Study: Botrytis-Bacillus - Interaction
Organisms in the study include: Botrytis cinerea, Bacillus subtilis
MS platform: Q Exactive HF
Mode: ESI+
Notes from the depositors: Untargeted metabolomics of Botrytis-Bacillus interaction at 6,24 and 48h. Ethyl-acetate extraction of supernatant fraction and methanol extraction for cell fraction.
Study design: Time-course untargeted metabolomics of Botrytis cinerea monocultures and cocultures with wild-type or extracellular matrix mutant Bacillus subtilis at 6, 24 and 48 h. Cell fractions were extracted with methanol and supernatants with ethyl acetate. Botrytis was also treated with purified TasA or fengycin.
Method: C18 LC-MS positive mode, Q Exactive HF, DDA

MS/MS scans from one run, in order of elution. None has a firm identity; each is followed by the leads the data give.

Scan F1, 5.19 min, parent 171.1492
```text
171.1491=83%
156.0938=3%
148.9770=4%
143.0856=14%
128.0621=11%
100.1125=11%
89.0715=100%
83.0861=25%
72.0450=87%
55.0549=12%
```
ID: C9H19N2O+; most likely C9H18N2O as [M+H]+. No structure assigned. Estimated probability 0.89.
Candidates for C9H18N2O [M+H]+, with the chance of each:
  3-Cyclohexyl-1,1-dimethylurea, CN(C)C(=O)NC1CCCCC1 (0.28)
  none of these (0.72)
Peaks:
  171.1491 C9H19N2O+ precursor
  100.1125 C6H14N+
  89.0715 C3H9N2O+
  83.0861 C6H11+
  72.0450 C3H6NO+
  55.0549 C4H7+

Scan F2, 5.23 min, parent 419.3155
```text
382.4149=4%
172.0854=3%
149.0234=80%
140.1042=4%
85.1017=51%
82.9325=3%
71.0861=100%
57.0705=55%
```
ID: C26H43O4+; most likely C26H42O4 as [M+H]+. No structure assigned. Estimated probability 0.98.
Candidates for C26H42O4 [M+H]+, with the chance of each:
  Diisononyl phthalate, CC(C)CCCCCCOC(=O)c1ccccc1C(=O)OCCCCCCC(C)C (0.30)
  Bis(3,5,5-trimethylhexyl) phthalate, CC(CCOC(=O)c1ccccc1C(=O)OCCC(C)CC(C)(C)C)CC(C)(C)C (0.05)
  bis(2,4-dimethylheptyl) benzene-1,2-dicarboxylate, CCCC(C)CC(C)COC(=O)c1ccccc1C(=O)OCC(C)CC(C)CCC (0.03)
  none of these (0.62)
Peaks:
  149.0234 C8H5O3+
  85.1017 C6H13+
  71.0861 C5H11+
  57.0705 C4H9+

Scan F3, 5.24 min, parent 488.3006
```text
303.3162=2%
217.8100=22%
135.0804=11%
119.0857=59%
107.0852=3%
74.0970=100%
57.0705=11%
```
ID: Tentative composition C28H42NO6+. A better scan would help confirm this. Estimated probability 0.86.
Peaks:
  135.0804 C9H11O+
  119.0857 C9H11+
  74.0970 C4H12N+
  57.0705 C4H9+

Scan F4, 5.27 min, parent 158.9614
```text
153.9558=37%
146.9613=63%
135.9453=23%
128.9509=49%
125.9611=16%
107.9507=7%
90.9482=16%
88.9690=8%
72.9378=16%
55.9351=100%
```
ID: Reads as inorganic or metal-containing ion. Estimated probability 0.80.

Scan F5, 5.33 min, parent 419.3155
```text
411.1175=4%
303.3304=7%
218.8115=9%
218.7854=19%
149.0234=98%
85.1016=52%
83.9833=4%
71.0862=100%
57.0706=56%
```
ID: C26H43O4+; most likely C26H42O4 as [M+H]+. No structure assigned. Estimated probability 0.97.
Candidates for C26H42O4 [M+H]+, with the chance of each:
  Diisononyl phthalate, CC(C)CCCCCCOC(=O)c1ccccc1C(=O)OCCCCCCC(C)C (0.30)
  Bis(3,5,5-trimethylhexyl) phthalate, CC(CCOC(=O)c1ccccc1C(=O)OCCC(C)CC(C)(C)C)CC(C)(C)C (0.05)
  bis(2,4-dimethylheptyl) benzene-1,2-dicarboxylate, CCCC(C)CC(C)COC(=O)c1ccccc1C(=O)OCC(C)CC(C)CCC (0.03)
  none of these (0.62)
Peaks:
  149.0234 C8H5O3+
  85.1016 C6H13+
  71.0862 C5H11+
  57.0706 C4H9+

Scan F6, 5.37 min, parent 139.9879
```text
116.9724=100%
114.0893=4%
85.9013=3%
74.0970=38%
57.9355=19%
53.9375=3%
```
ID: Reads as inorganic or metal-containing ion. A better scan would help confirm this. Estimated probability 0.78.

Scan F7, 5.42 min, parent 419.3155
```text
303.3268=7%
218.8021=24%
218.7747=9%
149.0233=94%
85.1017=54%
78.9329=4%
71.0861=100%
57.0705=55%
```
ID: C26H43O4+; most likely C26H42O4 as [M+H]+. No structure assigned. Class: Benzene and substituted derivatives. Estimated probability 0.97.
Candidates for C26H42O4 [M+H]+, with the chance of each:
  Diisononyl phthalate, CC(C)CCCCCCOC(=O)c1ccccc1C(=O)OCCCCCCC(C)C (0.30)
  Bis(3,5,5-trimethylhexyl) phthalate, CC(CCOC(=O)c1ccccc1C(=O)OCCC(C)CC(C)(C)C)CC(C)(C)C (0.05)
  bis(2,4-dimethylheptyl) benzene-1,2-dicarboxylate, CCCC(C)CC(C)COC(=O)c1ccccc1C(=O)OCC(C)CC(C)CCC (0.03)
  none of these (0.62)
Peaks:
  149.0233 C8H5O3+
  85.1017 C6H13+
  71.0861 C5H11+
  57.0705 C4H9+

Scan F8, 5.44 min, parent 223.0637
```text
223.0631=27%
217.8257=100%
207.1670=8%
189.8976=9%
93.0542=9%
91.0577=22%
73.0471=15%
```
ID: Reads as metal adduct ion. A better scan would help confirm this. Estimated probability 0.82.

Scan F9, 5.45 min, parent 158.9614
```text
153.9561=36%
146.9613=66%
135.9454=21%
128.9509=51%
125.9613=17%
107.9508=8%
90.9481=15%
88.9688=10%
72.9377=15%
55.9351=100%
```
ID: Reads as inorganic or metal-containing ion. Estimated probability 0.80.

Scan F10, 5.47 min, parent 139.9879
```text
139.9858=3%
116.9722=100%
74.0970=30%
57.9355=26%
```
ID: Reads as inorganic or metal-containing ion. A better scan would help confirm this. Estimated probability 0.78.

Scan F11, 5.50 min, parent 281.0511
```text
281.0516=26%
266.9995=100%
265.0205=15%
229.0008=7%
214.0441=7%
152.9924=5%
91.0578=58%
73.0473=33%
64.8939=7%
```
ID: Reads as siloxane background ion. Estimated probability 0.95.

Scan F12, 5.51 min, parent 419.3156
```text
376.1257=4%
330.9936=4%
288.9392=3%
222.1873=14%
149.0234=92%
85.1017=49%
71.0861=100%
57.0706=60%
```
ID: C26H43O4+; most likely C26H42O4 as [M+H]+. No structure assigned. Estimated probability 0.97.
Candidates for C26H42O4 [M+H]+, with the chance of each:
  Diisononyl phthalate, CC(C)CCCCCCOC(=O)c1ccccc1C(=O)OCCCCCCC(C)C (0.30)
  Bis(3,5,5-trimethylhexyl) phthalate, CC(CCOC(=O)c1ccccc1C(=O)OCCC(C)CC(C)(C)C)CC(C)(C)C (0.05)
  bis(2,4-dimethylheptyl) benzene-1,2-dicarboxylate, CCCC(C)CC(C)COC(=O)c1ccccc1C(=O)OCC(C)CC(C)CCC (0.03)
  none of these (0.62)
Peaks:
  149.0234 C8H5O3+
  85.1017 C6H13+
  71.0861 C5H11+
  57.0706 C4H9+

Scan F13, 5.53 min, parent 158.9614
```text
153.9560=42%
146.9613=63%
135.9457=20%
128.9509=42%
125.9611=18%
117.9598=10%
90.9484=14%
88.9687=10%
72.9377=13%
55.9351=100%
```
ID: Reads as inorganic or metal-containing ion. Estimated probability 0.80.

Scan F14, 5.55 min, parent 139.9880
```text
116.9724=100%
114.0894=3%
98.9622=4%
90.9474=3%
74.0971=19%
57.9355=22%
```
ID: Reads as inorganic or metal-containing ion. A better scan would help confirm this. Estimated probability 0.78.

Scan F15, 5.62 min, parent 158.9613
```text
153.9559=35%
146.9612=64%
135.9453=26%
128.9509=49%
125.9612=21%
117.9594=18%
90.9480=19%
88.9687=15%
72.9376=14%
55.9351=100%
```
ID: Reads as inorganic or metal-containing ion. Estimated probability 0.80.
